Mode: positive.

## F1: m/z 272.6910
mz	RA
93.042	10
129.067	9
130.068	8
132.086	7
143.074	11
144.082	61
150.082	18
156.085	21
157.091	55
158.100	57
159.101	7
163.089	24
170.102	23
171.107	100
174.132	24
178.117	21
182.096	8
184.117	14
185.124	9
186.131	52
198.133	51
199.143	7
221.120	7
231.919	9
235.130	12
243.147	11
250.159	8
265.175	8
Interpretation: Not annotated. Retention time: 2.1 min.

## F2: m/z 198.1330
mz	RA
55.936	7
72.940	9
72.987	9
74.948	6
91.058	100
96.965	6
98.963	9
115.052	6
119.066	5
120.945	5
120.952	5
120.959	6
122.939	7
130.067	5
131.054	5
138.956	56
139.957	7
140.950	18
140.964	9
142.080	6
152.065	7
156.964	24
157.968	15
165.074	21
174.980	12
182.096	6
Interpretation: Tentative composition C11H20NS+. Some main peaks are unassigned, so the spectrum may be mixed. Retention time: 2.2 min.

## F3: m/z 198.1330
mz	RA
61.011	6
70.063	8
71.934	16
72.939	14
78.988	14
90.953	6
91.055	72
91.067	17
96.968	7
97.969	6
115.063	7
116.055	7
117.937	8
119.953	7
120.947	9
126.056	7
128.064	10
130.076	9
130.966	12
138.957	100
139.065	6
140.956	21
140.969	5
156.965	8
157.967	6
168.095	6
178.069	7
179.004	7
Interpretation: Tentative composition C11H20NS+. This scan alone may not settle the call. Some main peaks are unassigned, so the spectrum may be mixed. Retention time: 2.2 min.

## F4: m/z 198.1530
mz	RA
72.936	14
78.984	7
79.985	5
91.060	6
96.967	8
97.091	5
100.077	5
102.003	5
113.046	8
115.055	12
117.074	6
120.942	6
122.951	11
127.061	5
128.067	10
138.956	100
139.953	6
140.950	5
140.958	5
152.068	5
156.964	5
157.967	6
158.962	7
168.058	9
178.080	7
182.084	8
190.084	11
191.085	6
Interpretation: No confident match or formula. Retention time: 2.0 min.

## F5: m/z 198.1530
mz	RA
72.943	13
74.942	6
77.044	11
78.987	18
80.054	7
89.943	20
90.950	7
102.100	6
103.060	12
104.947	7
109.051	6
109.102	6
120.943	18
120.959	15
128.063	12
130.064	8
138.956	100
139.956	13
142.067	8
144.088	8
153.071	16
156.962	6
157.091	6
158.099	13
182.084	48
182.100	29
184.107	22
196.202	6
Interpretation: Unknown. Retention time: 2.0 min.

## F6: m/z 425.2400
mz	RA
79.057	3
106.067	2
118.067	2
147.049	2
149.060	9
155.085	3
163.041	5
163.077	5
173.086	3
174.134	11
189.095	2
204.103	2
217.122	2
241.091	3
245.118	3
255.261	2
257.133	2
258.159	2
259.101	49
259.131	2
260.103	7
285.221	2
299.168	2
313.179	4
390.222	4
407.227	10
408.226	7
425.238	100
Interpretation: Tentative formulas, best first: C24H30FN4O2+ 0.16. Retention time: 2.3 min.

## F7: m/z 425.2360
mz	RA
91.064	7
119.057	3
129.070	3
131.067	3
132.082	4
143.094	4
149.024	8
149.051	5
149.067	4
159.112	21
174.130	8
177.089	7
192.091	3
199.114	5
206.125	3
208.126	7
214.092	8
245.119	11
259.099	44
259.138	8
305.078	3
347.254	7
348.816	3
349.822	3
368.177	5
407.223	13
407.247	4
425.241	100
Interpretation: Low-mass fragments fit 143.094 C5H11N4O+, 132.082 C9H10N+, 129.070 C10H9+. Retention time: 2.2 min.

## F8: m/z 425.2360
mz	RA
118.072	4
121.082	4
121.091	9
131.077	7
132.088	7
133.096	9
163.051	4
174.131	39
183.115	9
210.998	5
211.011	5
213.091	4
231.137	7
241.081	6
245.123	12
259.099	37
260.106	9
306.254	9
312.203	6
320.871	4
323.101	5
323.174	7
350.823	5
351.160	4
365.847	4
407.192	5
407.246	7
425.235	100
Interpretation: Tentative composition C26H33O5+. This scan alone may not settle the call. Retention time: 2.2 min.

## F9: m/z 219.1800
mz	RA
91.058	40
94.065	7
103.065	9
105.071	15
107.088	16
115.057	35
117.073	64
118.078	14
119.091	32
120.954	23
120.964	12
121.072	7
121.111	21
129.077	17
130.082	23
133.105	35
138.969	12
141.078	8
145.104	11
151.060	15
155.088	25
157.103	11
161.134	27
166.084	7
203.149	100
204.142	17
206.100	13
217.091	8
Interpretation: No confident match or formula. Retention time: 2.2 min.

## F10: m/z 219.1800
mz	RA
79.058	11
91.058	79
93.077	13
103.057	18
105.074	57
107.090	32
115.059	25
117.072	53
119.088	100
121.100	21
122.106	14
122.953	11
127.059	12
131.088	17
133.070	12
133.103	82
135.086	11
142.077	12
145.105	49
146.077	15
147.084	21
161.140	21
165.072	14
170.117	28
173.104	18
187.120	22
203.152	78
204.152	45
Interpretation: Not annotated. Retention time: 2.2 min.

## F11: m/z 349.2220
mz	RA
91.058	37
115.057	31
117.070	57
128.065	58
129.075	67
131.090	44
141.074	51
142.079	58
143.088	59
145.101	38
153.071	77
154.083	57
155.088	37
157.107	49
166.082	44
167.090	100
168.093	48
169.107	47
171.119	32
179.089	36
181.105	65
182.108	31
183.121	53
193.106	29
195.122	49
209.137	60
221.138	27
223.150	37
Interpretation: Low-mass fragments fit 117.070 C9H9+. Tentative formulas, best first: C21H33O2S+ 0.19. Retention time: 2.3 min.

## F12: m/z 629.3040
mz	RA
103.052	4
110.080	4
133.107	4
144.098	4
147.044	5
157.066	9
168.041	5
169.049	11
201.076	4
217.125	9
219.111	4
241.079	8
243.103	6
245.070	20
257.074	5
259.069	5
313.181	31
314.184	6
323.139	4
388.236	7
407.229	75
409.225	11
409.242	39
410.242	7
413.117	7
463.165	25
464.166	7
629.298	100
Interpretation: Low-mass fragments fit 168.041 C6H6N3O3+. Tentative formulas, best first: C23H45N6O14+ 0.15. Retention time: 2.1 min.

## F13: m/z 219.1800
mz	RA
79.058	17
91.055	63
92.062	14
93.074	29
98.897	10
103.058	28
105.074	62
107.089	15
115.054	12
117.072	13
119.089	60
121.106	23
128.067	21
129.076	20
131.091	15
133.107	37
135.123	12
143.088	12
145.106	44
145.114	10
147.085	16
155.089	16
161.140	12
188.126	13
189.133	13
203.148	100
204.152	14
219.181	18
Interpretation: Low-mass fragments fit 161.140 C6H17N4O+. Tentative formulas, best first: C12H27OS+ 0.16. Retention time: 2.2 min.

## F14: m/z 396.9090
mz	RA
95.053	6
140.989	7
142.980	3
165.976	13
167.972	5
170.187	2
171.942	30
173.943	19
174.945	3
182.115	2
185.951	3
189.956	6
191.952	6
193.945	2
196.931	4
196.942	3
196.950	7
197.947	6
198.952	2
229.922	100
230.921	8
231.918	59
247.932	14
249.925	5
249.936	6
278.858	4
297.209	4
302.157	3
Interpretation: Likely inorganic or metal-containing ion. Confidence 0.80. Retention time: 1.8 min.

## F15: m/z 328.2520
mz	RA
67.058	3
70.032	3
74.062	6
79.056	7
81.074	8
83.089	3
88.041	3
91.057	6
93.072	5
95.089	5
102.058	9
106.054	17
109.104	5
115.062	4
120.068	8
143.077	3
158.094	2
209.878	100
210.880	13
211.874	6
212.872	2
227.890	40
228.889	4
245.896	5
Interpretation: Tentative composition C18H34NO4+. Some main peaks are unassigned, so the spectrum may be mixed. Retention time: 1.9 min.

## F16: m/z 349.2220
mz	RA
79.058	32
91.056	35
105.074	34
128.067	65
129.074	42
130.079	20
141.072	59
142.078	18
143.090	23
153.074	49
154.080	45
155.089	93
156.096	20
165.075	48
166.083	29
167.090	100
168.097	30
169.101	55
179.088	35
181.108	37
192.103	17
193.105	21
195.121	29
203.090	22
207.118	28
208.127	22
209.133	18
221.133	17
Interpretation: Low-mass fragments fit 141.072 C11H9+, 91.056 C7H7+. Possible markers: 91.056 (benzyl or tropylium). Tentative formulas, best first: C21H33O2S+ 0.26. Retention time: 2.3 min.

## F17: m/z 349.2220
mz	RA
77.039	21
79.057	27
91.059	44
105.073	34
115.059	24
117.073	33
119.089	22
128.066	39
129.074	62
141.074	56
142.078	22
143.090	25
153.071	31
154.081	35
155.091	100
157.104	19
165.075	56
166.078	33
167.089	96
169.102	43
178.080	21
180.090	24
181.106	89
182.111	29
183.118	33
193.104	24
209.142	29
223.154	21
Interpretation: Low-mass fragments fit 77.039 C6H5+. Retention time: 2.3 min.

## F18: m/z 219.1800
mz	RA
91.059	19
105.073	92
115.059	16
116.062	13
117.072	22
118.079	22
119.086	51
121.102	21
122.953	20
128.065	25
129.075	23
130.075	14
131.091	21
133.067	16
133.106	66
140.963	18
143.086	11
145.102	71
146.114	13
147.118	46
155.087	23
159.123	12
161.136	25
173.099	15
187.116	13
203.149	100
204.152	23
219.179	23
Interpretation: Unassigned. Retention time: 2.2 min.

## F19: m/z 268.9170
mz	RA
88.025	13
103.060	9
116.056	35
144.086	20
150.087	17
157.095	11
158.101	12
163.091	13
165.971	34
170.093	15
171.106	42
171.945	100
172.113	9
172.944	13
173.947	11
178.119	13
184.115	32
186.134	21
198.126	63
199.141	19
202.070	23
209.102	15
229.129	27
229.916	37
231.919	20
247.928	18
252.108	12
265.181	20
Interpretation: Unknown. Retention time: 2.0 min.

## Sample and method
Source: Bacillus velezensis
MS platform: Xevo G2 Q-Tof
Preparation in this study: Extracts from agar cultures analysed by LC-MS on a Xevo G2 Q-Tof, centroid data; three injections per sample.
This injection: treatment: monoculture (no co-culture partner); medium: PDA
Data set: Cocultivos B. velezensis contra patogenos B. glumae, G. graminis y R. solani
